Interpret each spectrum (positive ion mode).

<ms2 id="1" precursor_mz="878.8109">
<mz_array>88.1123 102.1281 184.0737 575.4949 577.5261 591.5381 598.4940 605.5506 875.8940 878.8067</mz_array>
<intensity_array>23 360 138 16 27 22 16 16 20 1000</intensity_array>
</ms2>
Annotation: By mass alone: 102.1281 C6H16N+, 88.1123 C5H14N+. No confident formula. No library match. RT = 607 s

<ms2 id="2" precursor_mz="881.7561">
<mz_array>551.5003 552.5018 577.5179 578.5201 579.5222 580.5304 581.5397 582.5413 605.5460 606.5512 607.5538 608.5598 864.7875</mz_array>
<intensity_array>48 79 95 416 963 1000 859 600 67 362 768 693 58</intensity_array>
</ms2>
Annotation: Composition C55H102NaO6+; not identified further. This ion alone may not settle the call. RT = 648 s

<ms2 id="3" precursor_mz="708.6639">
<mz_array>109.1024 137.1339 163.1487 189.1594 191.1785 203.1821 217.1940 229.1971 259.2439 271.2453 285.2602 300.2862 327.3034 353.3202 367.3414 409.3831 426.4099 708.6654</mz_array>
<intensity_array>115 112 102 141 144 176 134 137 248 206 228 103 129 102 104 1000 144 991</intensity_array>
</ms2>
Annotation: By mass alone: 163.1487 C12H19+. No confident formula. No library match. RT = 608 s

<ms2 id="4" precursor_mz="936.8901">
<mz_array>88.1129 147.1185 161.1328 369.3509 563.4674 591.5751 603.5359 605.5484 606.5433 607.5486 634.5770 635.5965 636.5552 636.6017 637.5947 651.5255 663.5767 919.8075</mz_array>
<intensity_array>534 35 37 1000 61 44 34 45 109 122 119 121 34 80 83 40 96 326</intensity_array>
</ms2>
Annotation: Best ion formula, uncertain: C59H118NO6+. RT = 666 s

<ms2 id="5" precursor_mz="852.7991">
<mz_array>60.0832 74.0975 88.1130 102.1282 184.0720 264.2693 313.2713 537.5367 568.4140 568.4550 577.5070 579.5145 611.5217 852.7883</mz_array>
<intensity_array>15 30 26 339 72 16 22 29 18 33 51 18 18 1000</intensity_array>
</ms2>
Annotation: Best ion formula, uncertain: C53H106NO6+. RT = 604 s

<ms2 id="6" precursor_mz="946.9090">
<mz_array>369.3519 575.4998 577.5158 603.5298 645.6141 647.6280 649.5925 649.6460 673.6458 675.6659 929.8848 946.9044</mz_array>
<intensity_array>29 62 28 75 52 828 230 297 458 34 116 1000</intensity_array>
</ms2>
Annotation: Losses from the precursor: NH3 to 929.8848. No confident formula. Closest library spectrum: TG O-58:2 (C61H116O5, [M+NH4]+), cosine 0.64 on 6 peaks; too weak to name it. RT = 707 s

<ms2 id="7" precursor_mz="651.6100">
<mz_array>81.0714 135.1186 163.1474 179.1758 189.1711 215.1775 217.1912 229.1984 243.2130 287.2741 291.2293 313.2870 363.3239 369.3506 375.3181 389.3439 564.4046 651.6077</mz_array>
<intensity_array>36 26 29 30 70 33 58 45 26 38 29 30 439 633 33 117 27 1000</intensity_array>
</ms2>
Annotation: A weak lead: CE 18:1, C45H78O2, [M+H]+. RT = 667 s

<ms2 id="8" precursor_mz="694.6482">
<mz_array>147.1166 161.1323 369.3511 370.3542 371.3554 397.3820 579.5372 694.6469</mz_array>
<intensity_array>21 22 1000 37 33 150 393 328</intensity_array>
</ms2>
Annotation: Best ion formula, uncertain: C47H84NO2+. Likely class: Steroids and steroid derivatives. RT = 660 s

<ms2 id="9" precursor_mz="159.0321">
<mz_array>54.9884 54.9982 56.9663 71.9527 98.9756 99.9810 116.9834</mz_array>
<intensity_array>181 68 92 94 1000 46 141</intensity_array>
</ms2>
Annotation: Reads as inorganic or metal-containing ion. RT = 680 s

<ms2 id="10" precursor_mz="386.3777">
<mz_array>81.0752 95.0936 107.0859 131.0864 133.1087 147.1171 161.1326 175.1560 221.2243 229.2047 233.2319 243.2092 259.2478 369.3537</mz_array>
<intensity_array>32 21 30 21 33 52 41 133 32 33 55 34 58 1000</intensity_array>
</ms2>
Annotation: By mass alone: 147.1171 C11H15+. Ranked ion formulas (unconfirmed): C27H48N+ 0.87. If right, neutral C27H47N, [M+H]+. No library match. RT = 670 s

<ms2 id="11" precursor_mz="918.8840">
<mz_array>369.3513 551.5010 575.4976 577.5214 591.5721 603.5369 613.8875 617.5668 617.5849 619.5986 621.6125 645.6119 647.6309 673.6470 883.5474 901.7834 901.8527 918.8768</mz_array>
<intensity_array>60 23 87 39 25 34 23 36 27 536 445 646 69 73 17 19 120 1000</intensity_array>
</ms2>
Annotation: No confident formula. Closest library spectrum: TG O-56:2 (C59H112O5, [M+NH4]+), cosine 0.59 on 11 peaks; too weak to name it. RT = 691 s

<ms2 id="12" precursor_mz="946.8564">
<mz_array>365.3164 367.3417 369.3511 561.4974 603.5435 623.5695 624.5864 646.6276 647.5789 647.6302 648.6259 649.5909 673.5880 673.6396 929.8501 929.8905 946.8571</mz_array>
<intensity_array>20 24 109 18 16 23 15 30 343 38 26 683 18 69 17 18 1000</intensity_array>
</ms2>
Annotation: Best ion formula, uncertain: C63H112NO4+. RT = 697 s.
Structure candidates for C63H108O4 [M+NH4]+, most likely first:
CCCCCC=CCC=CCCCCCCCC(=O)OC(CC=CCCCCCCCC(=O)OC1CCC2(C)C(=CCC3C2CCC2(C)C(C(C)CCCC(C)C)CCC32)C1)CCCCCC (in silico) 0.20
none of these 0.80

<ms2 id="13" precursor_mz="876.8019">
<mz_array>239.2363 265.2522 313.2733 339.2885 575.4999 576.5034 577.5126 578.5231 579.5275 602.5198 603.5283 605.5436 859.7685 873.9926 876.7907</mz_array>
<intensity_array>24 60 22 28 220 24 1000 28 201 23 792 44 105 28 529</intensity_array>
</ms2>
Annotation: Best ion formula, uncertain: C55H106NO6+. This scan alone may not settle the call. Much of the strong signal is not assigned to this ion. RT = 635 s

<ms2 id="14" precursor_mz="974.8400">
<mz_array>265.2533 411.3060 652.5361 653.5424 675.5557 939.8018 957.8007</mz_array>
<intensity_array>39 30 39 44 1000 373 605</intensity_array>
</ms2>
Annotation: Losses from the precursor: H2O + NH3 to 939.8018. [M+NH4]+ of C60H108O8; probably Anhydrosorbitol trioleate, CCCCCCCCC=CCCCCCCCC(=O)OCC(OC(=O)CCCCCCCC=CCCCCCCCC)C1OCC(O)C1OC(=O)CCCCCCCC=CCCCCCCCC or a near isomer. RT = 608 s.
Structure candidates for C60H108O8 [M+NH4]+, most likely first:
Anhydrosorbitol trioleate, CCCCCCCCC=CCCCCCCCC(=O)OCC(OC(=O)CCCCCCCC=CCCCCCCCC)C1OCC(O)C1OC(=O)CCCCCCCC=CCCCCCCCC 0.71
none of these 0.29

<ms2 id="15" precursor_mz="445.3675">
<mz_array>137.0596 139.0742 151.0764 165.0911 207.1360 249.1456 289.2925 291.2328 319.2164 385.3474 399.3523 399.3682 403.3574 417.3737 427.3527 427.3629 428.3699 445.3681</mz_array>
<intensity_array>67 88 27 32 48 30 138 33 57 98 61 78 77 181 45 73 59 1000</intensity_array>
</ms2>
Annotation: Losses from the precursor: CO to 417.3737, C2H2O to 403.3574, C2H4O2 to 385.3474. Best ion formula, uncertain: C29H49O3+. RT = 685 s

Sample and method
Organism: Homo sapiens
Study design: Lipidomics of retinal exudates in Coats disease, comparing subretinal fluid and cyst/blood-derived material with plasma from patients and a control. Pooled plasma, lipid standards and experiment pools serve as quality and reference samples.
Clinical group: Coats disease
Project: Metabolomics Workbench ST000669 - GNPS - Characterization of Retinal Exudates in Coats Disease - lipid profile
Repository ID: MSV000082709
